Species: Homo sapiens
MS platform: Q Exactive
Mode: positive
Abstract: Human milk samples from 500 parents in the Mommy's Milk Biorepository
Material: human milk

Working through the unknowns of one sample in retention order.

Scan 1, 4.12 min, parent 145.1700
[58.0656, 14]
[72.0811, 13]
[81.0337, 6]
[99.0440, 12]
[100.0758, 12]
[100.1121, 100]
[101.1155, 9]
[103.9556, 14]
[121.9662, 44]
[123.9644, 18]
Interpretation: Ion C8H21N2+, likely [M+H]+ of C8H20N2; structure open. Likely class: Organonitrogen compounds. Confidence 0.89.
Candidates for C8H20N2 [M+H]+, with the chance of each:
N,N'-diethylbutane-1,4-diamine, CCNCCCCNCC 0.32
other 0.68
Peaks:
58.0656 C3H8N+
72.0811 C4H10N+
100.1121 C6H14N+

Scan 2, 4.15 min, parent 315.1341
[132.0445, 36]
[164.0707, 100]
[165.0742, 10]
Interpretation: [M+H]+ of C17H18N2O4, probably COC(=O)Nc1ccc(Cc2ccc(NC(=O)OC)cc2)cc1. Confidence 0.74.
Candidates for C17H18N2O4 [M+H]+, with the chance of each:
COC(=O)Nc1ccc(Cc2ccc(NC(=O)OC)cc2)cc1 0.74
other 0.26
Peaks:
132.0445 C8H6NO+
164.0707 C9H10NO2+ (piece *Cc1ccc(NC(=O)OC)cc1)

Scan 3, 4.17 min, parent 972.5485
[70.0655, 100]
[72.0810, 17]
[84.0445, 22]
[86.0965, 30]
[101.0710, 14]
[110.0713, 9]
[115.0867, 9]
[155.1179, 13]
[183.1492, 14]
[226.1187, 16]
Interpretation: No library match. No formula scored well. Fragments with one fitting formula: 155.1179 C8H15N2O+, 115.0867 C5H11N2O+, 110.0713 C5H8N3+, 101.0710 C4H9N2O+, 86.0965 C5H12N+, 84.0445 C4H6NO+, 72.0810 C4H10N+, 70.0655 C4H8N+. Commonly read as 86.0965 (leucine or isoleucine immonium), 84.0445 (glutamate or glutamine fragment), 70.0655 (proline immonium), though other structures fit.

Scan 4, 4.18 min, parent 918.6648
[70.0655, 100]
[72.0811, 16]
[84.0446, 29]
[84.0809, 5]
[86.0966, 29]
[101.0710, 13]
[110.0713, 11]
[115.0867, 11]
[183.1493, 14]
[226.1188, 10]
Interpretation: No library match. No formula scored well. Fragments with one fitting formula: 115.0867 C5H11N2O+, 110.0713 C5H8N3+, 101.0710 C4H9N2O+, 86.0966 C5H12N+, 84.0809 C5H10N+, 84.0446 C4H6NO+, 72.0811 C4H10N+, 70.0655 C4H8N+. Commonly read as 86.0966 (leucine or isoleucine immonium), 84.0446 (glutamate or glutamine fragment), 70.0655 (proline immonium), though other structures fit.

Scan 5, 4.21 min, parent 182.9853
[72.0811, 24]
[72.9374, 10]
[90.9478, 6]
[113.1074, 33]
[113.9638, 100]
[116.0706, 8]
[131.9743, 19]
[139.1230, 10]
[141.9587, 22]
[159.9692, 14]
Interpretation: Likely inorganic or metal-containing ion. Confidence 0.80.

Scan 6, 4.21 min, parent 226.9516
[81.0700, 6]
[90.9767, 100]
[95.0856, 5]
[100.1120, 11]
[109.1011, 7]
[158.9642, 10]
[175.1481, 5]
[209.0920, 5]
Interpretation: Probably not a sample metabolite as such: salt cluster ion, C3H3O6Na4+. Confidence 0.97.

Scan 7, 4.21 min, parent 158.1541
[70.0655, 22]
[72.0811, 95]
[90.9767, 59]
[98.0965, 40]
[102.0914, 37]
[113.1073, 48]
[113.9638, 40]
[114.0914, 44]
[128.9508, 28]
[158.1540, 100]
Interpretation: Ion C9H20NO+, likely [M+H]+ of C9H19NO; structure open.

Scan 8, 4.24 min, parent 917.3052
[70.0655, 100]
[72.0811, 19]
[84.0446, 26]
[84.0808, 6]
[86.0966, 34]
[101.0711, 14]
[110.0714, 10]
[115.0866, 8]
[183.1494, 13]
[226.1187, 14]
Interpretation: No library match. No formula scored well. Fragments with one fitting formula: 115.0866 C5H11N2O+, 110.0714 C5H8N3+, 101.0711 C4H9N2O+, 86.0966 C5H12N+, 84.0808 C5H10N+, 84.0446 C4H6NO+, 72.0811 C4H10N+, 70.0655 C4H8N+. Commonly read as 86.0966 (leucine or isoleucine immonium), 84.0446 (glutamate or glutamine fragment), 70.0655 (proline immonium), though other structures fit.

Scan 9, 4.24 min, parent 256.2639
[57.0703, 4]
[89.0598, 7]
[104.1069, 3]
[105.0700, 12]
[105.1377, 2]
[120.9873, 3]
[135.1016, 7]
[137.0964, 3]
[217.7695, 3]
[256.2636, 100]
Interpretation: Composition C16H34NO+; not identified further. A better scan would help confirm this.

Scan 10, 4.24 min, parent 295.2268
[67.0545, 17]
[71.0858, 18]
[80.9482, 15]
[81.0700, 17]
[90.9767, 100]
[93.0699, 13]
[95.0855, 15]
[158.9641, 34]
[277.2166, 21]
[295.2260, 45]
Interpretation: Ion C18H31O3+, likely [M+H]+ of C18H30O3; structure open.

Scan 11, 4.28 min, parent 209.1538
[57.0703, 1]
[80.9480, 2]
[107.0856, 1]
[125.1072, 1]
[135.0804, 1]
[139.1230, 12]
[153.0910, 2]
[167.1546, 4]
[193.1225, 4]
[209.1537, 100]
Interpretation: Ion formula probably C13H21O2+.

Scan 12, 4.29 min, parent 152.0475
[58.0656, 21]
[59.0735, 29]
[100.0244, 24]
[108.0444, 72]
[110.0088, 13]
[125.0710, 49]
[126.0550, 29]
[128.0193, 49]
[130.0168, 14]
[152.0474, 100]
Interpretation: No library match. No formula scored well. Fragments with one fitting formula: 108.0444 C6H6NO+, 58.0656 C3H8N+.

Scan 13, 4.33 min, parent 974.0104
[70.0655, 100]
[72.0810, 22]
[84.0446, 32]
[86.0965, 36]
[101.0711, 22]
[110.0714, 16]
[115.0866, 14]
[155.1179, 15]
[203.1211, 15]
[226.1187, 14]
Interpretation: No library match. No formula scored well. Fragments with one fitting formula: 155.1179 C8H15N2O+, 115.0866 C5H11N2O+, 110.0714 C5H8N3+, 101.0711 C4H9N2O+, 86.0965 C5H12N+, 84.0446 C4H6NO+, 72.0810 C4H10N+, 70.0655 C4H8N+. Commonly read as 110.0714 (histidine immonium), 86.0965 (leucine or isoleucine immonium), 84.0446 (glutamate or glutamine fragment), though other structures fit.

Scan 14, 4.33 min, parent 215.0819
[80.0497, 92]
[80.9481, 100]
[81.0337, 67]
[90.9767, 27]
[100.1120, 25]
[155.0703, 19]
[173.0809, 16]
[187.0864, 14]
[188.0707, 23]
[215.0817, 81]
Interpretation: Ion formula probably C12H11N2O2+. A better scan would help confirm this. Confidence 0.88.
Peaks:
80.0497 C5H6N+
81.0337 C5H5O+
187.0864 C11H11N2O+
188.0707 C11H10NO2+
215.0817 C12H11N2O2+ (precursor)

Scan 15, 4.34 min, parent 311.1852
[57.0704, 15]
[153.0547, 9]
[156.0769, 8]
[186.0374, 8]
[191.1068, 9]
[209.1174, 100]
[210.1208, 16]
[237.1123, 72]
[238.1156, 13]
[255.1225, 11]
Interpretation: Ion C17H27O5+, likely [M+H]+ of C17H26O5; structure open. Confidence 0.80.
Peaks:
57.0704 C4H9+
153.0547 C8H9O3+
191.1068 C12H15O2+
209.1174 C12H17O3+
237.1123 C13H17O4+
255.1225 C13H19O5+
